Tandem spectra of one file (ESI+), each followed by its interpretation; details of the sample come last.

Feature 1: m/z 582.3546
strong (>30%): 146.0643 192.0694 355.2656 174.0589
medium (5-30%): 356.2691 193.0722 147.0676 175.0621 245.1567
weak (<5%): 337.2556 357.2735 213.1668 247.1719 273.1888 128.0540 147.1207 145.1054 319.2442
Tentative composition C30H50N3O6S+. What was isolated is the M+2 isotope of that ion. It comes off at 6.3 min.

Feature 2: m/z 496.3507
strong (>30%): 184.0773 [C12H10NO+]
medium (5-30%): 104.1120 125.0042 185.0804 86.1017
weak (<5%): 313.2761 [C19H37O3+] 258.1133 478.3312 105.1152 314.2808
Tentative composition C24H50NO9+. The call may need more than this one scan. It comes off at 6.7 min.

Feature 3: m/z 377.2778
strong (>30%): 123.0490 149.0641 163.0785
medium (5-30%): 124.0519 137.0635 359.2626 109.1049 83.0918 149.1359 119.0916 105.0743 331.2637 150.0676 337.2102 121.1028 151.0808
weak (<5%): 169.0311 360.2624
Tentative composition C22H37N2O3+. A better scan would help confirm this. Some main peaks are unassigned, so the spectrum may be mixed. It comes off at 7.0 min.

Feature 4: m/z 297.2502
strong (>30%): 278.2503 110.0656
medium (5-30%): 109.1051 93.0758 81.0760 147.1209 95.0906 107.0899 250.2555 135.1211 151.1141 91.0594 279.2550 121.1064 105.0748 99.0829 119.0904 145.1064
No formula scored well. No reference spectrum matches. It comes off at 7.1 min.

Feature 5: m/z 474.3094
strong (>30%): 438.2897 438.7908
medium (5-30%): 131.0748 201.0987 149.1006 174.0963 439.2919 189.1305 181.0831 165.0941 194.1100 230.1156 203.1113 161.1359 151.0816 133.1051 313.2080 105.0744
Losses from the precursor: 2 H2O to 438.2897. No formula scored well. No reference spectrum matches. It comes off at 7.1 min.

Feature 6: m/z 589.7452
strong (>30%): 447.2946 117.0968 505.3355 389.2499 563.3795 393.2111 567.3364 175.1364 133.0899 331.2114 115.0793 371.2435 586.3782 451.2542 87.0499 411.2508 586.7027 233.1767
No formula scored well. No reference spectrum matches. It comes off at 8.7 min.

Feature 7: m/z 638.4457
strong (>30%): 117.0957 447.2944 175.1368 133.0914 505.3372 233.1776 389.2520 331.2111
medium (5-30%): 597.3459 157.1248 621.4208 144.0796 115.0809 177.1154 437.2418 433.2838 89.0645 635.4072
Losses from the precursor: NH3 to 621.4208. No formula scored well. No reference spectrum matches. It comes off at 8.8 min.

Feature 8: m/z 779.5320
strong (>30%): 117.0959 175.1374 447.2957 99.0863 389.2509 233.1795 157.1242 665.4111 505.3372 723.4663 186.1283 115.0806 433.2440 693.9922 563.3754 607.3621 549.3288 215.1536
Losses from the precursor: C4H8 to 723.4663. No formula scored well. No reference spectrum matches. It comes off at 9.0 min.

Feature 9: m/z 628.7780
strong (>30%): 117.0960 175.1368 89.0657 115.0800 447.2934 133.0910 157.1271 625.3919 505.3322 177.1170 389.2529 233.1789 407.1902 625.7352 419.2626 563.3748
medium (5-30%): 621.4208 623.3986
Reads as siloxane background ion. A better scan would help confirm this. It comes off at 9.0 min.

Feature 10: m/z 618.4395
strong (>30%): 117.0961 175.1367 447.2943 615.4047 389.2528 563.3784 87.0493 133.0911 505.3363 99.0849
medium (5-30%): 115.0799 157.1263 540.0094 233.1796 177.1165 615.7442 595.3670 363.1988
Tentative composition C29H64NO12+. The call may need more than this one scan. Some main peaks are unassigned, so the spectrum may be mixed. It comes off at 9.3 min.

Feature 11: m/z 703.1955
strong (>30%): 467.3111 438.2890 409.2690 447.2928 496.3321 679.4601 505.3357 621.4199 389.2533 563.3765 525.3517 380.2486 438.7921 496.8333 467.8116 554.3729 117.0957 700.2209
No formula scored well. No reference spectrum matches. It comes off at 11.5 min.

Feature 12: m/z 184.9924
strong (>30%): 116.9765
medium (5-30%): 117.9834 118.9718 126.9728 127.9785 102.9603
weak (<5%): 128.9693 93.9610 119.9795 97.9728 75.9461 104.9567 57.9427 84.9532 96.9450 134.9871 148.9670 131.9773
Reads as inorganic or metal-containing ion. It comes off at 12.3 min.

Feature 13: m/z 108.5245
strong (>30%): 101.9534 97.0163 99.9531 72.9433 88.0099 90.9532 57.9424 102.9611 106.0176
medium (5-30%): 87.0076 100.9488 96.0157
Reads as inorganic or metal-containing ion. It comes off at 12.4 min.

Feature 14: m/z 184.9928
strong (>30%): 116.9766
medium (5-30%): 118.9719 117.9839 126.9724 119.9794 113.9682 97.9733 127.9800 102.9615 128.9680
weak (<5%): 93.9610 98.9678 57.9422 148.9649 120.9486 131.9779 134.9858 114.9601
Reads as inorganic or metal-containing ion. It comes off at 12.4 min.

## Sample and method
Organism: Mus musculus
Acquired on: impact
Latitude and longitude as deposited: 32.84 N, 117.26 W
Extract: 50% methanol
Material: feces
Treatment: uninfected control
Infection phase: post
Method: LC-MS C18 positive ESI, maXis Impact
Time: day 24 post-infection
Health: healthy
Tags: Chagas, fecal, Trypanosoma cruzi
Repository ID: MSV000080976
